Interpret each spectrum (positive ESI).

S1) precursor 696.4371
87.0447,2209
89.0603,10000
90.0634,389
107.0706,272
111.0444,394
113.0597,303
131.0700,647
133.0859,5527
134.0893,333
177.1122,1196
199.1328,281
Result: Likely HO-PEG15-OH, OCCOCCOCCOCCOCCOCCOCCOCCOCCOCCOCCOCCOCCOCCOCCO (C30H62O16, [M+NH4]+). Likely class: Organooxygen compounds. (p = 0.88). RT 29 s.
Ranked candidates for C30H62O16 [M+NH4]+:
  HO-PEG15-OH, OCCOCCOCCOCCOCCOCCOCCOCCOCCOCCOCCOCCOCCOCCOCCO 88%
  not listed 12%

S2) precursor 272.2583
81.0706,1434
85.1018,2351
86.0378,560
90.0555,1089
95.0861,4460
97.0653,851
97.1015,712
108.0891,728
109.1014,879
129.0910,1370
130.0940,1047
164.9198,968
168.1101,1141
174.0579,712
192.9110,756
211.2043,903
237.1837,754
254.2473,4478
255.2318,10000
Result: Mass differences fit NH3 to 255.2318. Tentatively Myristoyl Ethanolamide, CCCCCCCCCCCCCC(=O)NCCO or a related isomer (C16H33NO2, [M+H]+). RT 49 s.

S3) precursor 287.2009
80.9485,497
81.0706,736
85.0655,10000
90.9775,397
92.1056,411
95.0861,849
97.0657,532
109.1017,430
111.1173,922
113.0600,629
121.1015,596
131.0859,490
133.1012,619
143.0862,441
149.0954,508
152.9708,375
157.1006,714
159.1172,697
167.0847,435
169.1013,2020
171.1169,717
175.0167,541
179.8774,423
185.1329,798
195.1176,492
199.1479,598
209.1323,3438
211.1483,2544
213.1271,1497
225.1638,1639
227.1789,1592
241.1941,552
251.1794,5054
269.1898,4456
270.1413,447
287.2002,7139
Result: C19H27O2+; most likely C19H26O2 as [M+H]+. No structure assigned. (p = 0.84). RT 67 s.
Ranked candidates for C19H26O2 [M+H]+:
  CC12CCC3C(=CC=C4CC(O)CCC43C)C1CCC2=O 7%
  19-Nor-4-hydroxyabieta-8,11,13-trien-7-one, CC(C)c1ccc2c(c1)C(=O)CC1C(C)(O)CCCC21C 4%
  not listed 89%

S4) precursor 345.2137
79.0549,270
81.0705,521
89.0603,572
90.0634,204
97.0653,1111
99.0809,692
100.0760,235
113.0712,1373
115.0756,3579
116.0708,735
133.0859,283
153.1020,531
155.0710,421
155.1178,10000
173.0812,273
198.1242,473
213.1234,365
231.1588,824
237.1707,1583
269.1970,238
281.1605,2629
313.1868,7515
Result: Low-mass fragments fit 116.0708 C5H10NO2+, 115.0756 C6H11O2+, 113.0712 C5H9N2O+, 99.0809 C6H11O+, 97.0653 C6H9O+. No formula scored well. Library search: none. RT 37 s.

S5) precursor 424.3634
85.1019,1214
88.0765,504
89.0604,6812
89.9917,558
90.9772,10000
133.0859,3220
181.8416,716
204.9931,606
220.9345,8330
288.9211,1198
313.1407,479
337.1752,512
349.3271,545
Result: Ion formula probably C22H50NO6+. Much of the strong signal is not assigned to this ion. RT 13 s.

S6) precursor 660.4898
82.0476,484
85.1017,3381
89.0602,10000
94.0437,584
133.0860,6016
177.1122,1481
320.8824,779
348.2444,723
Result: Peaks explained: 177.1122 C8H17O4+, 133.0860 C6H13O3+, 89.0602 C4H9O2+, 85.1017 C6H13+. Tentatively CCCCCCCCCCOCCOCCOCCOCCOCCOCCOCCOCCOCCOCCOCCO or a related isomer (C32H66O12, [M+NH4]+). Likely class: Organooxygen compounds. (p = 0.52). RT 4 s.
Ranked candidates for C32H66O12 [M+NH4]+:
  CCCCCCCCCCOCCOCCOCCOCCOCCOCCOCCOCCOCCOCCOCCO 35%
  not listed 65%

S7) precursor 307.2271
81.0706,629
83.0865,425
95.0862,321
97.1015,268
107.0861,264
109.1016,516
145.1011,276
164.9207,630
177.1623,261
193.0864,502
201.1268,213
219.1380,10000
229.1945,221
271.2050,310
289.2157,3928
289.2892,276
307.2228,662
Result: C19H31O3+; most likely C19H30O3 as [M+H]+. No structure assigned. (p = 0.82). RT 56 s.

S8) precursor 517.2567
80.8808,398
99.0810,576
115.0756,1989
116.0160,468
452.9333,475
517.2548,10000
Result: Low-mass fragments fit 115.0756 C6H11O2+, 99.0810 C6H11O+. No formula scored well. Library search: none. RT 60 s.

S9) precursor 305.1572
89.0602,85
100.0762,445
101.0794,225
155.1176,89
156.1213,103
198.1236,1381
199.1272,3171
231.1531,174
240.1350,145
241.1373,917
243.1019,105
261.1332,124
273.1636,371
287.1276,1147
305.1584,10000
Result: The ion is C12H26NaO7+. This ion alone may not settle the call. RT 34 s.

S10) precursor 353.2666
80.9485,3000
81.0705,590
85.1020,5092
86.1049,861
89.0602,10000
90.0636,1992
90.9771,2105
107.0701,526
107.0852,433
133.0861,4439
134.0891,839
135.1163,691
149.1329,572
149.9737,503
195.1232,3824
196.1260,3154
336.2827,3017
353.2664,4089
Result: Low-mass fragments fit 149.1329 C11H17+, 133.0861 C6H13O3+, 89.0602 C4H9O2+, 85.1020 C6H13+, 81.0705 C6H9+. No formula scored well. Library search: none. RT 60 s.

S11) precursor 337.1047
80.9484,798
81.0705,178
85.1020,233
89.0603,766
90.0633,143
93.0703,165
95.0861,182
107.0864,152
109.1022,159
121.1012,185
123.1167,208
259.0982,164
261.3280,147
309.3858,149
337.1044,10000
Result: Ion formula probably C18H18NaO5+. The call may need more than this one scan. (p = 0.63). RT 49 s.

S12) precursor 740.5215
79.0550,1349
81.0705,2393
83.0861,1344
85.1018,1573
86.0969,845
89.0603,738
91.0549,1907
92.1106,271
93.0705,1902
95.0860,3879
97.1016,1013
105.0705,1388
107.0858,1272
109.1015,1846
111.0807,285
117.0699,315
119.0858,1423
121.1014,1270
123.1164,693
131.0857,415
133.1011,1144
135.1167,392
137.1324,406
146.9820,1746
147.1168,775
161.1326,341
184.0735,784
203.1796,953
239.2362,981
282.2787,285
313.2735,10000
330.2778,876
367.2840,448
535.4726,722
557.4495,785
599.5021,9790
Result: Main product ions: 95.0860 C7H11+, 81.0705 C6H9+. The ion is C41H75NO8P+. Likely class: Glycerophospholipids. (p = 1.00). RT 43 s.

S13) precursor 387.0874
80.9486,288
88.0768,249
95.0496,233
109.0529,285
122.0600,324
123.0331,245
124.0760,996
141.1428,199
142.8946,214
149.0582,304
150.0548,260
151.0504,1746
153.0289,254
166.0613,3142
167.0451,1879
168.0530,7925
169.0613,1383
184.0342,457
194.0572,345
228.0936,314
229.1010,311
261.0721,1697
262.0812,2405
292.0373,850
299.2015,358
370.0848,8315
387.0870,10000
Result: Low-mass fragments fit 169.0613 C7H9N2O3+, 166.0613 C7H8N3O2+, 124.0760 C7H10NO+. No formula scored well. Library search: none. RT 79 s.

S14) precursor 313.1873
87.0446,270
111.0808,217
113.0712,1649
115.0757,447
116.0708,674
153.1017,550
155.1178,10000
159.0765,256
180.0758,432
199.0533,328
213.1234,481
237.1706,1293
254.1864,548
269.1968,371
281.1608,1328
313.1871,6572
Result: Low-mass fragments fit 116.0708 C5H10NO2+, 113.0712 C5H9N2O+. No formula scored well. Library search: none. RT 36 s.

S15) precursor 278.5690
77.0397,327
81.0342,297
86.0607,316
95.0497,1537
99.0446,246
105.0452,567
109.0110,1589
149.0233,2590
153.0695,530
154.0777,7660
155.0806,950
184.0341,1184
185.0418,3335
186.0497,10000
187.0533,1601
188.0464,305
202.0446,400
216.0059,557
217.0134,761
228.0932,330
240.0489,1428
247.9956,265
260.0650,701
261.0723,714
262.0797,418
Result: No formula scored well. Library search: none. RT 35 s.

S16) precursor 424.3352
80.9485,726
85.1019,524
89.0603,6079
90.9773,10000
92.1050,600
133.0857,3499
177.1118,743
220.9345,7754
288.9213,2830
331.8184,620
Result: Low-mass fragments fit 89.0603 C4H9O2+, 85.1019 C6H13+. No formula scored well. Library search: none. RT 19 s.

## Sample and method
Sample origin: Homo sapiens
MS platform: Exactive (Thermo Scientific)
Preparation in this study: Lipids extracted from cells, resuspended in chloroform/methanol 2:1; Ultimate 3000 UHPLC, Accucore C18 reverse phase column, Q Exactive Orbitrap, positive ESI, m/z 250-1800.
Strain: HepG2
Material: hepatoma cells
Extract: chloroform/methanol
Treatment: palmitate
Project: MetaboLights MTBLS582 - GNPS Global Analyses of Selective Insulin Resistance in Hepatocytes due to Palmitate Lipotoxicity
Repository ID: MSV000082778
